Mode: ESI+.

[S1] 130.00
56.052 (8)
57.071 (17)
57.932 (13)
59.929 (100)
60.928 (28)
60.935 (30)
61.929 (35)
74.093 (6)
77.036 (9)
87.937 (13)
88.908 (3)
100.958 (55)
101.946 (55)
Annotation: Likely inorganic or metal-containing ion. tR 943 s.

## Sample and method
Organism or sample type: Mus musculus
Mass spectrometer: ABI Sciex 5600 TripleTOF
Treatment: PCB126
Genotype: wild type
Material: serum
Sample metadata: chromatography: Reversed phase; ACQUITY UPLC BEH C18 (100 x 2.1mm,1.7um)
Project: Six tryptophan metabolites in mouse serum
